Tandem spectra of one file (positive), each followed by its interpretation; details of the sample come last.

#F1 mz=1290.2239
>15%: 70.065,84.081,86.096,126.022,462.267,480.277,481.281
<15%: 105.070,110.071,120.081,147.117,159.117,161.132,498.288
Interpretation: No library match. No formula scored well. Small ions: 161.132 C12H17+, 159.117 C12H15+, 147.117 C11H15+, 120.081 C8H10N+, 110.071 C5H8N3+, 105.070 C8H9+, 86.096 C5H12N+, 84.081 C5H10N+, 70.065 C4H8N+. Possible markers: 86.096 (leucine or isoleucine immonium), 84.081 (lysine or pipecolate immonium), 70.065 (proline immonium). It comes off at 5.2 min.

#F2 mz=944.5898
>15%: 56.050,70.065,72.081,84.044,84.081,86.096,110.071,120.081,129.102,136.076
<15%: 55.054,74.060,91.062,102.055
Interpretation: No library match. No formula scored well. Small ions: 136.076 C8H10NO+, 129.102 C6H13N2O+, 120.081 C8H10N+, 110.071 C5H8N3+, 102.055 C4H8NO2+, 86.096 C5H12N+, 84.081 C5H10N+, 84.044 C4H6NO+, 74.060 C3H8NO+, 72.081 C4H10N+, 70.065 C4H8N+, 56.050 C3H6N+, 55.054 C4H7+. Possible markers: 136.076 (tyrosine immonium), 120.081 (phenylalanine immonium), 110.071 (histidine immonium). It comes off at 5.2 min.

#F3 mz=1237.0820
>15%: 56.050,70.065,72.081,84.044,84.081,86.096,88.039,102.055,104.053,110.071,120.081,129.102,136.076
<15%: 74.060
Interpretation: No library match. No formula scored well. Small ions: 136.076 C8H10NO+, 129.102 C6H13N2O+, 120.081 C8H10N+, 110.071 C5H8N3+, 102.055 C4H8NO2+, 88.039 C3H6NO2+, 86.096 C5H12N+, 84.081 C5H10N+, 84.044 C4H6NO+, 74.060 C3H8NO+, 72.081 C4H10N+, 70.065 C4H8N+, 56.050 C3H6N+. Possible markers: 136.076 (tyrosine immonium), 120.081 (phenylalanine immonium), 110.071 (histidine immonium). It comes off at 5.2 min.

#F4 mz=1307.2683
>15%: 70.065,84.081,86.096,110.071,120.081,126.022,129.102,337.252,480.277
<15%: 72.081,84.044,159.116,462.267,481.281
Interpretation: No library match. No formula scored well. Small ions: 159.116 C12H15+, 129.102 C6H13N2O+, 120.081 C8H10N+, 110.071 C5H8N3+, 86.096 C5H12N+, 84.081 C5H10N+, 84.044 C4H6NO+, 72.081 C4H10N+, 70.065 C4H8N+. Possible markers: 120.081 (phenylalanine immonium), 110.071 (histidine immonium), 86.096 (leucine or isoleucine immonium). It comes off at 5.2 min.

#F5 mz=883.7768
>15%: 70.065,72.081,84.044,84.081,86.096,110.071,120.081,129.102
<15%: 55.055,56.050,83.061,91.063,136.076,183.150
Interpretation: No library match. No formula scored well. Small ions: 136.076 C8H10NO+, 129.102 C6H13N2O+, 120.081 C8H10N+, 110.071 C5H8N3+, 86.096 C5H12N+, 84.081 C5H10N+, 84.044 C4H6NO+, 83.061 C4H7N2+, 72.081 C4H10N+, 70.065 C4H8N+, 56.050 C3H6N+, 55.055 C4H7+. Possible markers: 120.081 (phenylalanine immonium), 110.071 (histidine immonium), 86.096 (leucine or isoleucine immonium). It comes off at 5.2 min.

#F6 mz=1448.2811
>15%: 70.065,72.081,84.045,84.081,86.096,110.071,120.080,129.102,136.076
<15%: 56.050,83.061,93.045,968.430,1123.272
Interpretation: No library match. No formula scored well. Small ions: 129.102 C6H13N2O+, 120.080 C8H10N+, 110.071 C5H8N3+, 93.045 C5H5N2+, 86.096 C5H12N+, 84.081 C5H10N+, 84.045 C4H6NO+, 83.061 C4H7N2+, 72.081 C4H10N+, 70.065 C4H8N+, 56.050 C3H6N+. Possible markers: 120.080 (phenylalanine immonium), 110.071 (histidine immonium), 86.096 (leucine or isoleucine immonium). It comes off at 5.3 min.

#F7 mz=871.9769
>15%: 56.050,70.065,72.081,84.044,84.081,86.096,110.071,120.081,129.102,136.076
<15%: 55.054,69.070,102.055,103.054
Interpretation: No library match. No formula scored well. Small ions: 136.076 C8H10NO+, 129.102 C6H13N2O+, 120.081 C8H10N+, 110.071 C5H8N3+, 103.054 C8H7+, 102.055 C4H8NO2+, 86.096 C5H12N+, 84.081 C5H10N+, 84.044 C4H6NO+, 72.081 C4H10N+, 70.065 C4H8N+, 69.070 C5H9+, 56.050 C3H6N+, 55.054 C4H7+. Possible markers: 136.076 (tyrosine immonium), 120.081 (phenylalanine immonium), 110.071 (histidine immonium). It comes off at 5.3 min.

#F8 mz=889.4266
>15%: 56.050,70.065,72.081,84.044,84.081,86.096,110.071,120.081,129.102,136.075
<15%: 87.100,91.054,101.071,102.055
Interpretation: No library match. No formula scored well. Small ions: 136.075 C8H10NO+, 129.102 C6H13N2O+, 120.081 C8H10N+, 110.071 C5H8N3+, 102.055 C4H8NO2+, 101.071 C4H9N2O+, 91.054 C7H7+, 86.096 C5H12N+, 84.081 C5H10N+, 84.044 C4H6NO+, 72.081 C4H10N+, 70.065 C4H8N+, 56.050 C3H6N+. Possible markers: 136.075 (tyrosine immonium), 120.081 (phenylalanine immonium), 110.071 (histidine immonium). It comes off at 5.3 min.

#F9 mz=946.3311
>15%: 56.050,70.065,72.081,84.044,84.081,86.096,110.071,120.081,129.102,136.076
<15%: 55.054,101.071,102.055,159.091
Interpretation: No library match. No formula scored well. Small ions: 159.091 C10H11N2+, 136.076 C8H10NO+, 129.102 C6H13N2O+, 120.081 C8H10N+, 110.071 C5H8N3+, 102.055 C4H8NO2+, 101.071 C4H9N2O+, 86.096 C5H12N+, 84.081 C5H10N+, 84.044 C4H6NO+, 72.081 C4H10N+, 70.065 C4H8N+, 56.050 C3H6N+, 55.054 C4H7+. Possible markers: 136.076 (tyrosine immonium), 120.081 (phenylalanine immonium), 110.071 (histidine immonium). It comes off at 5.3 min.

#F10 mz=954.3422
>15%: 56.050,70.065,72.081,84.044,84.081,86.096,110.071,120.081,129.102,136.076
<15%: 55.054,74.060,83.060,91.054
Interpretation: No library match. No formula scored well. Small ions: 136.076 C8H10NO+, 129.102 C6H13N2O+, 120.081 C8H10N+, 110.071 C5H8N3+, 91.054 C7H7+, 86.096 C5H12N+, 84.081 C5H10N+, 84.044 C4H6NO+, 83.060 C4H7N2+, 74.060 C3H8NO+, 72.081 C4H10N+, 70.065 C4H8N+, 56.050 C3H6N+, 55.054 C4H7+. Possible markers: 136.076 (tyrosine immonium), 120.081 (phenylalanine immonium), 110.071 (histidine immonium). It comes off at 5.3 min.

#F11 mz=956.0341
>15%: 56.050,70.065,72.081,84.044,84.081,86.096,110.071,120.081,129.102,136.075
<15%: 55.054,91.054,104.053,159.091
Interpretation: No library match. No formula scored well. Small ions: 159.091 C10H11N2+, 136.075 C8H10NO+, 129.102 C6H13N2O+, 120.081 C8H10N+, 110.071 C5H8N3+, 91.054 C7H7+, 86.096 C5H12N+, 84.081 C5H10N+, 84.044 C4H6NO+, 72.081 C4H10N+, 70.065 C4H8N+, 56.050 C3H6N+, 55.054 C4H7+. Possible markers: 136.075 (tyrosine immonium), 120.081 (phenylalanine immonium), 110.071 (histidine immonium). It comes off at 5.3 min.

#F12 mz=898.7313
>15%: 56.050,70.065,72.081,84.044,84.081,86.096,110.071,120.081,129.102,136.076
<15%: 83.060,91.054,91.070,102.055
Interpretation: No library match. No formula scored well. Small ions: 136.076 C8H10NO+, 129.102 C6H13N2O+, 120.081 C8H10N+, 110.071 C5H8N3+, 102.055 C4H8NO2+, 91.054 C7H7+, 86.096 C5H12N+, 84.081 C5H10N+, 84.044 C4H6NO+, 83.060 C4H7N2+, 72.081 C4H10N+, 70.065 C4H8N+, 56.050 C3H6N+. Possible markers: 136.076 (tyrosine immonium), 120.081 (phenylalanine immonium), 110.071 (histidine immonium). It comes off at 5.4 min.

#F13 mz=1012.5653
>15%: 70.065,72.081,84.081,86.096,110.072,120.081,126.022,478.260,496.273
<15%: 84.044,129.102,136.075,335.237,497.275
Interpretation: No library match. No formula scored well. Small ions: 136.075 C8H10NO+, 129.102 C6H13N2O+, 120.081 C8H10N+, 110.072 C5H8N3+, 86.096 C5H12N+, 84.081 C5H10N+, 84.044 C4H6NO+, 72.081 C4H10N+, 70.065 C4H8N+. Possible markers: 120.081 (phenylalanine immonium), 110.072 (histidine immonium), 86.096 (leucine or isoleucine immonium). It comes off at 5.4 min.

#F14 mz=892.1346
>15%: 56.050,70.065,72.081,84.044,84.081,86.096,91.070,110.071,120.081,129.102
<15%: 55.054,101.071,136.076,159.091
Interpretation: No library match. No formula scored well. Small ions: 159.091 C10H11N2+, 136.076 C8H10NO+, 129.102 C6H13N2O+, 120.081 C8H10N+, 110.071 C5H8N3+, 101.071 C4H9N2O+, 86.096 C5H12N+, 84.081 C5H10N+, 84.044 C4H6NO+, 72.081 C4H10N+, 70.065 C4H8N+, 56.050 C3H6N+, 55.054 C4H7+. Possible markers: 120.081 (phenylalanine immonium), 110.071 (histidine immonium), 86.096 (leucine or isoleucine immonium). It comes off at 5.4 min.

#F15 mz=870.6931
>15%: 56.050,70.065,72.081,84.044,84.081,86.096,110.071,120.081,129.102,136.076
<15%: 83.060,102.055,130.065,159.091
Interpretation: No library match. No formula scored well. Small ions: 159.091 C10H11N2+, 136.076 C8H10NO+, 130.065 C9H8N+, 129.102 C6H13N2O+, 120.081 C8H10N+, 110.071 C5H8N3+, 102.055 C4H8NO2+, 86.096 C5H12N+, 84.081 C5H10N+, 84.044 C4H6NO+, 83.060 C4H7N2+, 72.081 C4H10N+, 70.065 C4H8N+, 56.050 C3H6N+. Possible markers: 136.076 (tyrosine immonium), 120.081 (phenylalanine immonium), 110.071 (histidine immonium). It comes off at 5.4 min.

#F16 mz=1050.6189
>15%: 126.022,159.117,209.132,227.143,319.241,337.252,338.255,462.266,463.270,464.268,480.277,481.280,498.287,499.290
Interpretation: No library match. No formula scored well. Small ions: 159.117 C12H15+. It comes off at 5.6 min.

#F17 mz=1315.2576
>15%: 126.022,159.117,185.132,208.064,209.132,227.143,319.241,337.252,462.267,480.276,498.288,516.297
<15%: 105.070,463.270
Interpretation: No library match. No formula scored well. Small ions: 159.117 C12H15+, 105.070 C8H9+. It comes off at 5.7 min.

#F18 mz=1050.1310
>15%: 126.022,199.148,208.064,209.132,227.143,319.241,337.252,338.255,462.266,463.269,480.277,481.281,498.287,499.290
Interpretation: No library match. No formula scored well. It comes off at 5.7 min.

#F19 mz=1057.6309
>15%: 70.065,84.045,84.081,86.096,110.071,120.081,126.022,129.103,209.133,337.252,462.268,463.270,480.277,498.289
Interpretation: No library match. No formula scored well. Small ions: 129.103 C6H13N2O+, 120.081 C8H10N+, 110.071 C5H8N3+, 86.096 C5H12N+, 84.081 C5H10N+, 84.045 C4H6NO+, 70.065 C4H8N+. Possible markers: 120.081 (phenylalanine immonium), 110.071 (histidine immonium), 86.096 (leucine or isoleucine immonium). It comes off at 5.7 min.

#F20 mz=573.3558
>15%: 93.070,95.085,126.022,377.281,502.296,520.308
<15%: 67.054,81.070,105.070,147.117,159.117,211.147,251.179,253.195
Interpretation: Likely formula C29H49NO7S ([M+NH4]+, ion C29H53N2O7S+). Class: Steroids and steroid derivatives. Confidence 0.90. It comes off at 5.9 min.
Peaks:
  67.054 C5H7+
  81.070 C6H9+
  93.070 C7H9+
  95.085 C7H11+
  105.070 C8H9+
  126.022 C2H8NO3S+
  147.117 C11H15+
  159.117 C12H15+
  253.195 C19H25+
  377.281 C19H41N2O3S+
  502.296 C29H44NO4S+ (H9NO3 lost)
  520.308 C29H46NO5S+ (2 H2O + NH3 lost)

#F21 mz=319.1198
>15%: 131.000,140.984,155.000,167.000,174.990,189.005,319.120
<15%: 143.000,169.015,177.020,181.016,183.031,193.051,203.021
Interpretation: Reads as nickel adduct ion (NiC17H25O2+). Confidence 0.63. It comes off at 6.9 min.

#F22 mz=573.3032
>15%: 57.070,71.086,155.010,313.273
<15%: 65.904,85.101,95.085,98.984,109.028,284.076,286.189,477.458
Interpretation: Likely the lipid LPI 16:0 (C25H49O12P, [M+H]+). Confidence 0.76. It comes off at 7.0 min.
Peaks:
  57.070 C4H9+
  71.086 C5H11+
  85.101 C6H13+
  95.085 C7H11+
  98.984 H4O4P+
  109.028 C6H5O2+
  155.010 C3H8O5P+
  313.273 C19H37O3+

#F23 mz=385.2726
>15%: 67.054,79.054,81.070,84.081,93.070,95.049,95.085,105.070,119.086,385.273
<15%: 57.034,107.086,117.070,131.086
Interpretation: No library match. No formula scored well. Small ions: 131.086 C10H11+, 119.086 C9H11+, 117.070 C9H9+, 107.086 C8H11+, 105.070 C8H9+, 95.085 C7H11+, 95.049 C6H7O+, 93.070 C7H9+, 84.081 C5H10N+, 81.070 C6H9+, 79.054 C6H7+, 67.054 C5H7+, 57.034 C3H5O+. Possible markers: 84.081 (lysine or pipecolate immonium). It comes off at 7.2 min.

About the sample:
Source: Mus musculus
Mass spectrometer: Q Exactive
Preparation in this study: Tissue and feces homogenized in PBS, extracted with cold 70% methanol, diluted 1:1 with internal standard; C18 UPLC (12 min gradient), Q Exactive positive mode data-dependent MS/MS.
This injection: material: ileum; extract: 70% methanol
Title: BAAT knockout mouse metabolome
Keywords: Mouse, bile acid, BAAT
Repository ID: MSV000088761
